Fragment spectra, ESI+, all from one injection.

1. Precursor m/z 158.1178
55.9346 = 12
56.0497 = 47 (C3H6N+)
69.0698 = 21 (C5H9+)
70.0651 = 10 (C4H8N+)
72.9371 = 5
86.0963 = 39 (C5H12N+)
97.0647 = 4
102.0548 = 27 (C4H8NO2+)
112.0754 = 3
112.1120 = 100 (C7H14N+)
128.9505 = 8
130.0653 = 5
130.1224 = 7 (C7H16NO+)
135.9455 = 5
141.0908 = 5 (C8H13O2+)
146.9610 = 5
153.9561 = 5
158.1174 = 25 (C8H16NO2+ (precursor))
Assignment: Likely formula C8H15NO2 ([M+H]+, ion C8H16NO2+). (p = 0.85). Elutes at 4.0 min.
Structure candidates for C8H15NO2 [M+H]+, most likely first: 2-methyl-4-(2-methylpropyl)-1,3-oxazolidin-5-one, CC(C)CC1NC(C)OC1=O 0.08 | 2-(ethenylamino)-4-methylpentanoic acid, C=CNC(CC(C)C)C(=O)O 0.05 | other 0.87

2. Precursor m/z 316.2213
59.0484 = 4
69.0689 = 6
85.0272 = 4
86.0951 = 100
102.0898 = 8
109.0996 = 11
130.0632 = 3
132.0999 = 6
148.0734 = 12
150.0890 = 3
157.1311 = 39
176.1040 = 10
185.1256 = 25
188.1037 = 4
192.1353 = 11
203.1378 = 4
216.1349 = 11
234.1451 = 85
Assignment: Ion formula probably C15H30N3O4+. This scan alone may not settle the call. Elutes at 4.0 min.

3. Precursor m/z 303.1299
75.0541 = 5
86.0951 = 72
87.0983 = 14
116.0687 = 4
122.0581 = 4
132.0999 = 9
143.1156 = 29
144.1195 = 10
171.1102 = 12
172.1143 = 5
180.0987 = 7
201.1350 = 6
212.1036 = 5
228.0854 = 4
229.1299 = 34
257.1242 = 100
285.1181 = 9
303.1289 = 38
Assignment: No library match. No formula scored well. Precursor loses CH2O2 to 257.1242, C2H2O3 to 229.1299. Elutes at 4.0 min.

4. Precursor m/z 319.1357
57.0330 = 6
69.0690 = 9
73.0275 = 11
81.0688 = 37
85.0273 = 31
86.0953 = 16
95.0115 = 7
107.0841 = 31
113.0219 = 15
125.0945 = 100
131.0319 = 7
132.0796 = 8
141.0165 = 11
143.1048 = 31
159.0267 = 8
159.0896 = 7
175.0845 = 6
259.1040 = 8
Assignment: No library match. No formula scored well. By mass alone: 57.0330 C3H5O+. Elutes at 4.0 min.

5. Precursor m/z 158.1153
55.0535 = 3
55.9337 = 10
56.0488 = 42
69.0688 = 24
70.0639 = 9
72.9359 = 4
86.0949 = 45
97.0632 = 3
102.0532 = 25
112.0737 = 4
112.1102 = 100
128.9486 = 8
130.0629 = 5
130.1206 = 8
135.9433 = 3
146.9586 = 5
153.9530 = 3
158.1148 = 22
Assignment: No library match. No formula scored well. Precursor loses CH2O2 to 112.1102, C4H8 to 102.0532. By mass alone: 56.0488 C3H6N+. Elutes at 4.1 min.

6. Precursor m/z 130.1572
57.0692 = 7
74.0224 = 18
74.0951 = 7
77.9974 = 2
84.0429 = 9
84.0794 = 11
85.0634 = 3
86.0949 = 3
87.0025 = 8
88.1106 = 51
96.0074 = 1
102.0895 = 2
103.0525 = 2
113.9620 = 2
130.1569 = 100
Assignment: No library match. No formula scored well. Precursor loses C3H6 to 88.1106, C4H8 to 74.0951. By mass alone: 57.0692 C4H9+. Elutes at 4.1 min.

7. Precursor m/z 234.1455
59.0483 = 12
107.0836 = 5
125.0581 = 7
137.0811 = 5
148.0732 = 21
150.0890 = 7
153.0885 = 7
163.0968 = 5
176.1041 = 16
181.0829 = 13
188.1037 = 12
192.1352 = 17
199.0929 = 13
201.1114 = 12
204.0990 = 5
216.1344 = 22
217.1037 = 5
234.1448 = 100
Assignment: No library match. Ranked ion formulas (unconfirmed): C9H20N3O4+, score 0.53. If right, neutral C9H19N3O4, [M+H]+. If C9H20N3O4+: assigned ions: 216.1344 C9H18N3O3+, 163.0968 C7H15O4+, 137.0811 C5H13O4+, 59.0483 C3H7O+. Precursor loses H2O to 216.1344, C2H2O to 192.1352, C2H6O to 188.1037. Elutes at 4.1 min.

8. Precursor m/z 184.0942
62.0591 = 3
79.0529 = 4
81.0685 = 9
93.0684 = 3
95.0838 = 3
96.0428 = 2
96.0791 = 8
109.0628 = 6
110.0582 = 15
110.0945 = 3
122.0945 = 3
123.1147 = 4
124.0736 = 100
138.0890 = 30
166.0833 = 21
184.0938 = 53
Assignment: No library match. Ranked ion formulas (unconfirmed): C7H15NNaO3+, score 0.35. Precursor loses H2O to 166.0833, CH2O2 to 138.0890, C2H4O2 to 124.0736. Elutes at 4.1 min.

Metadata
Species: Mus musculus
MS platform: Q Exactive
Data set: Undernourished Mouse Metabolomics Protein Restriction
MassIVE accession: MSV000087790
